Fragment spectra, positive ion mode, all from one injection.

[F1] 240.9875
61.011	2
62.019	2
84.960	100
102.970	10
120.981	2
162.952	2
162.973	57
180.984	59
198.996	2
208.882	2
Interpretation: Reads as inorganic or metal-containing ion. A better scan would help confirm this. Elutes at 93 s.

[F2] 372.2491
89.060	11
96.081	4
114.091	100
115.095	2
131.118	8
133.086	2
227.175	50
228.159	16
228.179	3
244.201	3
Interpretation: By mass alone: 114.091 C6H12NO+, 89.060 C4H9O2+. Elutes at 94 s.

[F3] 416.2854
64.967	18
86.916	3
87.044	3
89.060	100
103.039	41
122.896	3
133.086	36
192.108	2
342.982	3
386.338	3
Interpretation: By mass alone: 103.039 C4H7O3+, 89.060 C4H9O2+. Elutes at 96 s.

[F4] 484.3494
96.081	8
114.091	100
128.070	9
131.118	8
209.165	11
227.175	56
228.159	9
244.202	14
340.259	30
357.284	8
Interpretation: By mass alone: 114.091 C6H12NO+, 96.081 C6H10N+. Elutes at 97 s.

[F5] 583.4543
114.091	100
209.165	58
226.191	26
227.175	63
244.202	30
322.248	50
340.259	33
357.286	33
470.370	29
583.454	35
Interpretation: By mass alone: 114.091 C6H12NO+. Elutes at 98 s.

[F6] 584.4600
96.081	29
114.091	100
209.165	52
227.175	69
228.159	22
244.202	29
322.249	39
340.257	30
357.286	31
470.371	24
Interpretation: Ion formula probably C30H59N6O5+. What was isolated is the M+1 isotope of that ion. Elutes at 98 s.

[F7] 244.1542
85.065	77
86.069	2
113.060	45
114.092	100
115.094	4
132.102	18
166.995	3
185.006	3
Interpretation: By mass alone: 114.092 C6H12NO+, 113.060 C6H9O2+, 85.065 C5H9O+. Elutes at 98 s.

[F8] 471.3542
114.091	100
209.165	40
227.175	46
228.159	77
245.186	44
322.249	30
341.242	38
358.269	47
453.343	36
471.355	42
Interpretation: By mass alone: 114.091 C6H12NO+. Elutes at 101 s.

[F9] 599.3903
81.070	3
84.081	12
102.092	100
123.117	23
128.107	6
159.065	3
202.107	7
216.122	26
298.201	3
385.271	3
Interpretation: By mass alone: 123.117 C9H15+, 102.092 C5H12NO+, 84.081 C5H10N+. Elutes at 102 s.

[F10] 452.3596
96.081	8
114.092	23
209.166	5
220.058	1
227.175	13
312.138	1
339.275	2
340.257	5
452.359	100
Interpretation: By mass alone: 114.092 C6H12NO+, 96.081 C6H10N+. Elutes at 104 s.

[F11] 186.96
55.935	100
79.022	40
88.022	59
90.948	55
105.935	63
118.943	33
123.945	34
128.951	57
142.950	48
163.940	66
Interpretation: Reads as inorganic or metal-containing ion. Elutes at 104 s.

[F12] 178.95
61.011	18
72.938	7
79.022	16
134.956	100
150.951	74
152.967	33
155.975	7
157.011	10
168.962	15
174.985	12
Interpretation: Reads as inorganic or metal-containing ion. Elutes at 107 s.

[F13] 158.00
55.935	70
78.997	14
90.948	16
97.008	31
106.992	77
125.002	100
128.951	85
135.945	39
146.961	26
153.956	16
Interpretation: Reads as inorganic or metal-containing ion. Elutes at 107 s.

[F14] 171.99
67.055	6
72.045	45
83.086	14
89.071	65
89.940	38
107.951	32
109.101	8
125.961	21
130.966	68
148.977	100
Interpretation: Reads as inorganic or metal-containing ion. Elutes at 107 s.

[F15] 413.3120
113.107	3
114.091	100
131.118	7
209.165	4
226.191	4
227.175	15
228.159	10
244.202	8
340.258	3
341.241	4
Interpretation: By mass alone: 131.118 C6H15N2O+, 114.091 C6H12NO+. Elutes at 108 s.

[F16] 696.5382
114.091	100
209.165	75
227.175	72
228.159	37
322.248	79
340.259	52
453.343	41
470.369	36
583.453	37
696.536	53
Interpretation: By mass alone: 114.091 C6H12NO+. Elutes at 108 s.

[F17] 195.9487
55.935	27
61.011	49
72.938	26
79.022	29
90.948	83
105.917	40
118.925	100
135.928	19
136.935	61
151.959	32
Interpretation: Reads as inorganic or metal-containing ion. Elutes at 108 s.

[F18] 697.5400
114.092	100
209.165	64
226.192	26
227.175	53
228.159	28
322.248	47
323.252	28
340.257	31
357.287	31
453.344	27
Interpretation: Likely formula C36H69N7O6 ([M+H]+, ion C36H70N7O6+). What was isolated is the M+1 isotope of that ion. Elutes at 109 s.

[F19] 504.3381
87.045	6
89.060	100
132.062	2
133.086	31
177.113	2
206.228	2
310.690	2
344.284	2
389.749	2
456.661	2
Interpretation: By mass alone: 89.060 C4H9O2+, 87.045 C4H7O2+. Elutes at 109 s.

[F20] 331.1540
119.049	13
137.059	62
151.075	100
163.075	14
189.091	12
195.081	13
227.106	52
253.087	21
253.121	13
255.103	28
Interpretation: No annotation. Elutes at 110 s.

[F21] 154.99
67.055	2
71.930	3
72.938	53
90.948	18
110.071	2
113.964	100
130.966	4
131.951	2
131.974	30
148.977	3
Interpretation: Reads as inorganic or metal-containing ion. Elutes at 110 s.

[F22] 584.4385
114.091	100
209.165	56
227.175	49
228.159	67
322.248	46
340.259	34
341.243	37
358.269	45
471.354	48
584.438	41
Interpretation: By mass alone: 114.091 C6H12NO+. Elutes at 112 s.

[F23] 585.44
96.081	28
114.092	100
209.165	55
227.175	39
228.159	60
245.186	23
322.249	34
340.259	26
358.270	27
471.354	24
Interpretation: Ion formula probably C30H58N5O6+. What was isolated is the M+1 isotope of that ion. Elutes at 113 s.

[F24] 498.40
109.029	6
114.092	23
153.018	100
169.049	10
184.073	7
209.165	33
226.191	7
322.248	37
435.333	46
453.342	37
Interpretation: By mass alone: 114.092 C6H12NO+, 109.029 C6H5O2+. Elutes at 115 s.

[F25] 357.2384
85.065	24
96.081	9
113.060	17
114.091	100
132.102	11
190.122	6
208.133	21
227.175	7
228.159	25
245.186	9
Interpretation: By mass alone: 114.091 C6H12NO+, 113.060 C6H9O2+, 96.081 C6H10N+, 85.065 C5H9O+. Elutes at 117 s.

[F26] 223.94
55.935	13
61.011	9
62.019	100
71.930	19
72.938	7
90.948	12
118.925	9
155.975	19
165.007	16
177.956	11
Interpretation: Reads as inorganic or metal-containing ion. A better scan would help confirm this. Elutes at 118 s.

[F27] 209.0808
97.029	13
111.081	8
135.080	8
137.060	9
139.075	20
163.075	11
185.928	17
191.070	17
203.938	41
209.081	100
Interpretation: By mass alone: 111.081 C7H11O+, 97.029 C5H5O2+. Elutes at 119 s.

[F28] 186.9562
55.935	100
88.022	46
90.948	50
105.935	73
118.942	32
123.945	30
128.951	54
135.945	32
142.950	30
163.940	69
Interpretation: Reads as inorganic or metal-containing ion. Elutes at 119 s.

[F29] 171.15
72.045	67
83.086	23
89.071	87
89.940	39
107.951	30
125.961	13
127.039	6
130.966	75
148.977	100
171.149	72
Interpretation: By mass alone: 89.071 C3H9N2O+, 83.086 C6H11+, 72.045 C3H6NO+. Elutes at 120 s.

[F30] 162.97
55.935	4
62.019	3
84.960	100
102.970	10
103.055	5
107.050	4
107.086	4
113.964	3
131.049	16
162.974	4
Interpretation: Reads as inorganic or metal-containing ion. Elutes at 120 s.

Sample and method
Source: Euphorbiaceae
Instrument: Q-Exactive Plus
Preparation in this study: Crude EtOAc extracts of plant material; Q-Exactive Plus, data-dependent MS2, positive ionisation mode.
Material: plant crude extract
Setting: New Caledonia
Method: Q-Exactive Plus, ddMS2, positive mode
Extract: ethyl acetate
Project: New Caledonian Euphorbiaceae part1
Tags: euphorbiaceae, new-caledonia
